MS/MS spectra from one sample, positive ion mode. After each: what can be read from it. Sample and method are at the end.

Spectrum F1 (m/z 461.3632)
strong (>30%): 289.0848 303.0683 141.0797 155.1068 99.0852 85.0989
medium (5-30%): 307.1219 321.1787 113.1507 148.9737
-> Ion formula probably C29H49O4+. A better scan would help confirm this. Some main peaks are unassigned, so the spectrum may be mixed. RT = 16.9 min

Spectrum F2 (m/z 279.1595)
strong (>30%): 149.0238 [C8H5O3+]
medium (5-30%): 279.1580 [C16H23O4+ precursor]
-> C16H23O4+; most likely C16H22O4 as [M+H]+. No structure assigned. Likely class: Benzene and substituted derivatives. RT = 17.0 min.
Structure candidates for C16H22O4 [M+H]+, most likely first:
Dibutyl phthalate, CCCCOC(=O)c1ccccc1C(=O)OCCCC: 30%
Diisobutyl phthalate, CC(C)COC(=O)c1ccccc1C(=O)OCC(C)C: 7%
Octyl hydrogen phthalate, CCCCCCCCOC(=O)c1ccccc1C(=O)O: 6%
not listed: 57%

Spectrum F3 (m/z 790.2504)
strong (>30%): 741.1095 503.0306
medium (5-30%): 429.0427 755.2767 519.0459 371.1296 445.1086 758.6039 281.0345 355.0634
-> Reads as siloxane background ion. A better scan would help confirm this. RT = 17.1 min

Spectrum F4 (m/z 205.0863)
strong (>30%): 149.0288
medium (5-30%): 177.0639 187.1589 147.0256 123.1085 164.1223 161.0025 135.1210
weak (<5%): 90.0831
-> Ion formula probably C12H13O3+. A better scan would help confirm this. Some main peaks are unassigned, so the spectrum may be mixed. RT = 17.2 min

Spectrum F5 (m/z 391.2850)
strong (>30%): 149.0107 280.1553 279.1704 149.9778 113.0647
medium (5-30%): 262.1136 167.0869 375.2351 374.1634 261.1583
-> Ion formula probably C24H39O4+. A better scan would help confirm this. Some main peaks are unassigned, so the spectrum may be mixed. RT = 17.2 min

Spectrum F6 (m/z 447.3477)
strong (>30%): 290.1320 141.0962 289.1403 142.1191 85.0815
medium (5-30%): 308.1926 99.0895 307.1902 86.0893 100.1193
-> C28H47O4+; most likely C28H46O4 as [M+H]+. No structure assigned. Some main peaks are unassigned, so the spectrum may be mixed. RT = 17.5 min

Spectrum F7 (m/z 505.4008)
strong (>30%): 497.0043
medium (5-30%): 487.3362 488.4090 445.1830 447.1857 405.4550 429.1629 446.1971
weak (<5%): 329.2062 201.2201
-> Ion formula probably C30H53N2O4+. A better scan would help confirm this. Some main peaks are unassigned, so the spectrum may be mixed. RT = 17.5 min

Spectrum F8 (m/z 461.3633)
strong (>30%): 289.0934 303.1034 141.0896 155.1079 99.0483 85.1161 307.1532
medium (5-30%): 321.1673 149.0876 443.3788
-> The ion is C29H49O4+. A better scan would help confirm this. Some main peaks are unassigned, so the spectrum may be mixed. RT = 17.5 min

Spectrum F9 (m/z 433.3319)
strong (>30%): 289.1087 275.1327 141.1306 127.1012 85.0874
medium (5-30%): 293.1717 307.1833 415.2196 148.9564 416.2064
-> Ion formula probably C27H45O4+. A better scan would help confirm this. Some main peaks are unassigned, so the spectrum may be mixed. RT = 17.6 min

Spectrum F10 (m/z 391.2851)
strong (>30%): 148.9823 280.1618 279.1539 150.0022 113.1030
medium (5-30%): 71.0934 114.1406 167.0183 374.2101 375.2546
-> Ion formula probably C24H39O4+. Some main peaks are unassigned, so the spectrum may be mixed. RT = 17.6 min

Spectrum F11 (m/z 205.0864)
strong (>30%): 149.0593 [C9H9O2+]
medium (5-30%): 187.1553 159.1683 163.1600 163.9700 145.0561
weak (<5%): 147.0679 109.1419
-> The ion is C12H13O3+. A better scan would help confirm this. RT = 17.7 min.
Structure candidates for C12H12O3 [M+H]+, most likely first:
7-Ethoxy-4-methylcoumarin, CCOc1ccc2c(C)cc(=O)oc2c1: 13%
C=C(C)C1Cc2c(ccc(C=O)c2O)O1: 3%
not listed: 84%

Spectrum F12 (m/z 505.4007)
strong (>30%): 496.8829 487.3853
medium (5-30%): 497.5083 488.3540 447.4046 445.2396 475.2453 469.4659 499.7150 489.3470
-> Ion formula probably C30H53N2O4+. A better scan would help confirm this. Some main peaks are unassigned, so the spectrum may be mixed. RT = 17.9 min

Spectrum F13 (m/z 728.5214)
strong (>30%): 146.9823 [C2H5NaO4P+] 545.4550 [C33H62NaO4+] 523.4738 [C33H63O4+]
medium (5-30%): 669.4453 544.4995
weak (<5%): 441.2395 [C21H39NaO6P+]
-> C38H76NNaO8P+; most likely C38H76NO8P as [M+Na]+. No structure assigned. Likely class: Glycerophospholipids. RT = 18.0 min

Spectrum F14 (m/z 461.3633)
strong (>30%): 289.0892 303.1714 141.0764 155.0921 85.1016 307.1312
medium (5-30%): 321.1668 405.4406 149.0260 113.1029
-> Ion formula probably C29H49O4+. A better scan would help confirm this. Some main peaks are unassigned, so the spectrum may be mixed. RT = 18.2 min

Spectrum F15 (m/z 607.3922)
strong (>30%): 495.2676 [C30H40O4P+] 439.2050 [C26H32O4P+]
medium (5-30%): 551.3301 [C34H48O4P+] 383.1422 [C22H24O4P+]
-> C38H56O4P+; most likely C38H55O4P as [M+H]+. No structure assigned. Likely class: Organic phosphoric acids and derivatives. RT = 18.2 min.
Structure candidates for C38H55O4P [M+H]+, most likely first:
CC(C)(C)c1ccc(OP(=O)(Oc2ccc(C(C)(C)C)cc2C(C)(C)C)Oc2ccc(C(C)(C)C)cc2C(C)(C)C)cc1 (in silico): 16%
(2-tert-butylphenyl) bis(2,4-ditert-butylphenyl) phosphate, CC(C)(C)c1ccc(OP(=O)(Oc2ccccc2C(C)(C)C)Oc2ccc(C(C)(C)C)cc2C(C)(C)C)c(C(C)(C)C)c1: 4%
not listed: 80%

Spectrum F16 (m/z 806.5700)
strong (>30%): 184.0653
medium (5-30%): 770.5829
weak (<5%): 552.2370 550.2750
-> Ion formula probably C46H81NO8P+. A better scan would help confirm this. RT = 18.3 min

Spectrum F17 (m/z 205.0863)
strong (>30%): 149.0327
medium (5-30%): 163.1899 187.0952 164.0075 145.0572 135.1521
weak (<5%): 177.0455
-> Ion formula probably C12H13O3+. A better scan would help confirm this. Some main peaks are unassigned, so the spectrum may be mixed. RT = 18.4 min

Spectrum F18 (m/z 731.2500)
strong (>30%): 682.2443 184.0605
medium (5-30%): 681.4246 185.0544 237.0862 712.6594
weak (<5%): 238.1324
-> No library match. Formula: undetermined. RT = 18.5 min

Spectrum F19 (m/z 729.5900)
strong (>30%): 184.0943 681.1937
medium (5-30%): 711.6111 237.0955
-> Ion formula probably C41H82N2O6P+. A better scan would help confirm this. Some main peaks are unassigned, so the spectrum may be mixed. RT = 18.6 min

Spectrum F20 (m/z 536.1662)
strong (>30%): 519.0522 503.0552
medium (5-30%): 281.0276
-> Reads as siloxane background ion. A better scan would help confirm this. RT = 18.7 min

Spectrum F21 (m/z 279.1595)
strong (>30%): 149.0238 [C8H5O3+]
weak (<5%): 279.1591 [C16H23O4+ precursor]
-> C16H23O4+; most likely C16H22O4 as [M+H]+. No structure assigned. Likely class: Benzene and substituted derivatives. RT = 18.7 min.
Structure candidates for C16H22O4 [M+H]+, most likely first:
Dibutyl phthalate, CCCCOC(=O)c1ccccc1C(=O)OCCCC: 30%
Octyl hydrogen phthalate, CCCCCCCCOC(=O)c1ccccc1C(=O)O: 6%
Diisobutyl phthalate, CC(C)COC(=O)c1ccccc1C(=O)OCC(C)C: 6%
not listed: 58%

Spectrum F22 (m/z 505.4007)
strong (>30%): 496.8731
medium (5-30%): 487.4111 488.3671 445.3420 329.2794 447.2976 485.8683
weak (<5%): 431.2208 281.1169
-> Ion formula probably C30H53N2O4+. A better scan would help confirm this. Some main peaks are unassigned, so the spectrum may be mixed. RT = 18.8 min

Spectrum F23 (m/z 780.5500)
strong (>30%): 597.4875 721.4805 [C39H71NaO8P+] 146.9822 [C2H5NaO4P+] 780.5543 [C42H80NNaO8P+ precursor] 575.5053 [C37H67O4+]
-> C42H80NNaO8P+; most likely C42H80NO8P as [M+Na]+. No structure assigned. Likely class: Glycerophospholipids. RT = 18.8 min

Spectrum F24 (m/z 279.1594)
strong (>30%): 149.0238 [C8H5O3+]
-> C16H23O4+; most likely C16H22O4 as [M+H]+. No structure assigned. Likely class: Benzene and substituted derivatives. RT = 19.0 min.
Structure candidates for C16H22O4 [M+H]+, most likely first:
Diisobutyl phthalate, CC(C)COC(=O)c1ccccc1C(=O)OCC(C)C: 30%
Dibutyl phthalate, CCCCOC(=O)c1ccccc1C(=O)OCCCC: 7%
Octyl hydrogen phthalate, CCCCCCCCOC(=O)c1ccccc1C(=O)O: 7%
not listed: 56%

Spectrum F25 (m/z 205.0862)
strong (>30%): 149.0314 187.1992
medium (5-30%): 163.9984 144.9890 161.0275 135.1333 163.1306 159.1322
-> Ion formula probably C12H13O3+. A better scan would help confirm this. Some main peaks are unassigned, so the spectrum may be mixed. RT = 19.1 min

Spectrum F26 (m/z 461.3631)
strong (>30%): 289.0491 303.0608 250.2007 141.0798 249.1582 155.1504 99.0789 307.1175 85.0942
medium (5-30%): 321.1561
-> The ion is C29H49O4+. A better scan would help confirm this. Some main peaks are unassigned, so the spectrum may be mixed. RT = 19.4 min

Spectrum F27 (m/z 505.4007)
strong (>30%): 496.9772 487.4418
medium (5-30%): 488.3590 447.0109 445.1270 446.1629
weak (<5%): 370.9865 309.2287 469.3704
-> Ion formula probably C30H53N2O4+. A better scan would help confirm this. Some main peaks are unassigned, so the spectrum may be mixed. RT = 19.5 min

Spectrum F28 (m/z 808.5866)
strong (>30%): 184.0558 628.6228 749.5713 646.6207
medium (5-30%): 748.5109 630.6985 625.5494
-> Ion formula probably C46H83NO8P+. Some main peaks are unassigned, so the spectrum may be mixed. RT = 19.5 min

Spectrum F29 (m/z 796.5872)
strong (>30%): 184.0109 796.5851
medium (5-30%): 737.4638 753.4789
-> Ion formula probably C45H83NO8P+. A better scan would help confirm this. Some main peaks are unassigned, so the spectrum may be mixed. RT = 19.6 min

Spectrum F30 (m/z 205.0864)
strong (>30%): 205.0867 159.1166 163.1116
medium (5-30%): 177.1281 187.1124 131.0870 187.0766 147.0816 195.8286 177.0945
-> Ion formula probably C12H13O3+. A better scan would help confirm this. RT = 19.6 min

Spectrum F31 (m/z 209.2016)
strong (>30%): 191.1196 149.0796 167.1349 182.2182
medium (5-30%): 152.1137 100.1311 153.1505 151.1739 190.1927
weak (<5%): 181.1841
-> The ion is C13H25N2+. A better scan would help confirm this. Some main peaks are unassigned, so the spectrum may be mixed. RT = 19.8 min

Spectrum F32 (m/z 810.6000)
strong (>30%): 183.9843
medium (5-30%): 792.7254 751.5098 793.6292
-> Ion formula probably C46H85NO8P+. A better scan would help confirm this. Some main peaks are unassigned, so the spectrum may be mixed. RT = 19.8 min

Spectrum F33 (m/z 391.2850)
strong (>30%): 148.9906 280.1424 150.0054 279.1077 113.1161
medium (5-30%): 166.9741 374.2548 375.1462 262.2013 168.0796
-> Ion formula probably C24H39O4+. A better scan would help confirm this. Some main peaks are unassigned, so the spectrum may be mixed. RT = 19.8 min

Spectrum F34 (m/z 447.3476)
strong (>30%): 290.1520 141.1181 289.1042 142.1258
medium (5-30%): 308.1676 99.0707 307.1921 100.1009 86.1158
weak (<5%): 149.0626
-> Ion formula probably C28H47O4+. Some main peaks are unassigned, so the spectrum may be mixed. RT = 19.9 min

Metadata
Organism or sample type: Homo sapiens
MS platform: LTQ Velos ETD
This injection: method: lipidomics LC-MS/MS positive mode; material: cerebrospinal fluid; clinical group: reference population (no known metabolic disease)
Project: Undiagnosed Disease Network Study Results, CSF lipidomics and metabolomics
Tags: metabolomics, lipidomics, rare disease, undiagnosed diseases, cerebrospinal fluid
